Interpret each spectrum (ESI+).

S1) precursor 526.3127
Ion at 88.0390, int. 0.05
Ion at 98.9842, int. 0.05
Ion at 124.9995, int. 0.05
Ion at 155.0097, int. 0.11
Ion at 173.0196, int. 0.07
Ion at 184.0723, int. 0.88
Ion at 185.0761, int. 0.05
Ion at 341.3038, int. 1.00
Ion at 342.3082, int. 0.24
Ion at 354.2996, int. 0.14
Tentatively the lipid LPS 18:0 (C24H48NO9P, [M+H]+). RT = 7.5 min.
Fragment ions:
88.0390 = C3H6NO2+
98.9842 = H4O4P+
124.9995 = C2H6O4P+
155.0097 = C3H8O5P+
173.0196 = C3H10O6P+
184.0723 = C5H15NO4P+
341.3038 = C21H41O3+
354.2996 = C21H40NO3+

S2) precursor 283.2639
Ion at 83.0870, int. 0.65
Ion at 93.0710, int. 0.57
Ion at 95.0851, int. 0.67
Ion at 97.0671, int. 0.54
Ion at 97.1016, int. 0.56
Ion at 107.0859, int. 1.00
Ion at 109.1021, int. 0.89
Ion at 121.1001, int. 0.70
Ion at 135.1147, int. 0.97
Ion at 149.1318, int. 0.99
Fragments with one fitting formula: 109.1021 C8H13+, 97.1016 C7H13+. RT = 9.0 min

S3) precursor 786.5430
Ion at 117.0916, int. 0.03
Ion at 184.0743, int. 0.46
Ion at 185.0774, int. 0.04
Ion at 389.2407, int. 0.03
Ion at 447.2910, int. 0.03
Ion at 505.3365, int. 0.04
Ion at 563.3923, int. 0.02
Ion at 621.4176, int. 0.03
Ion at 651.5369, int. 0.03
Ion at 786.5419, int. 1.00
Ion formula probably C46H77NO7P+. Another ion of the same compound would help confirm this. RT = 10.1 min.
Fragment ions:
117.0916 = C6H13O2+
447.2910 = C30H39O3+
651.5369 = C43H71O4+
786.5419 = precursor

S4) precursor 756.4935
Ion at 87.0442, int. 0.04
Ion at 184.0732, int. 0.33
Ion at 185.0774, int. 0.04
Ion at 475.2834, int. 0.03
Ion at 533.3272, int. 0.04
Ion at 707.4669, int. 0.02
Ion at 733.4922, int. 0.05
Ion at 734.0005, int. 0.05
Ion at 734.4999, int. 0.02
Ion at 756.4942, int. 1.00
Tentatively the lipid PC 36:8 (C44H72NO8P, [M+H-H2O]+). This scan alone may not settle the call. RT = 10.3 min.
Fragment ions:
87.0442 = C4H7O2+
184.0732 = C5H15NO4P+
756.4942 = precursor

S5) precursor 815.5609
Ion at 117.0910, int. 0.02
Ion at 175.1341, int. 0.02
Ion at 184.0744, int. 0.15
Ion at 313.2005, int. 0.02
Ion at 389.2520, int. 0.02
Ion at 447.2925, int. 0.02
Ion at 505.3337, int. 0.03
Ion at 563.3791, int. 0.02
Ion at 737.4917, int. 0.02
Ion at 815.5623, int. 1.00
Ion formula probably C45H81N2NaO7P+. Another ion of the same compound would help confirm this. RT = 10.4 min.
Fragment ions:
117.0910 = C6H13O2+
505.3337 = C23H51N2NaO6P+
815.5623 = precursor

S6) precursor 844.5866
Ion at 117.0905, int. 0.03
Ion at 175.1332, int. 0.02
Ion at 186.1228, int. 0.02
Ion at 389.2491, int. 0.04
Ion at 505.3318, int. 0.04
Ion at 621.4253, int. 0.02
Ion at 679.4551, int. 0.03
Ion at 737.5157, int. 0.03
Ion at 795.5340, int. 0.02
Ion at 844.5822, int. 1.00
Ion formula probably C49H83NO8P+. This scan alone may not settle the call. RT = 10.5 min.
Fragment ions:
117.0905 = C6H13O2+
175.1332 = C9H19O3+
621.4253 = C36H62O6P+
737.5157 = C42H74O8P+
795.5340 = C48H76O7P+ loss of CH7NO
844.5822 = precursor

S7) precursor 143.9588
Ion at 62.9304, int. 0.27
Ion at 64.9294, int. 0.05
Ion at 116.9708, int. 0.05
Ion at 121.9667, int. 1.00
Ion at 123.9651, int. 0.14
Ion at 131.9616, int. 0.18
Reads as inorganic or metal-containing ion. RT = 10.9 min

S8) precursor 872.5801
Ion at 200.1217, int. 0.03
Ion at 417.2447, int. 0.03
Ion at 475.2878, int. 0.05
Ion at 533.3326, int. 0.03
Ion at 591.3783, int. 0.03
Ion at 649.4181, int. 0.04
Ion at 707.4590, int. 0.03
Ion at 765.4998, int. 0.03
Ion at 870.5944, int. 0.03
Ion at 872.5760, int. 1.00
Ion formula probably C50H83NO9P+. This scan alone may not settle the call. RT = 11.0 min

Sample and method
Source given for the study: food metagenome
Acquired on: maXis
Sample metadata: extract: ethanol-water (19:1); material: Spleen_beef; setting: solid material, frozen; method: C18 reverse phase UHPLC, ESI positive, Bruker maXis impact HD
Study: GFOP - Food - Beverage - Data set 1
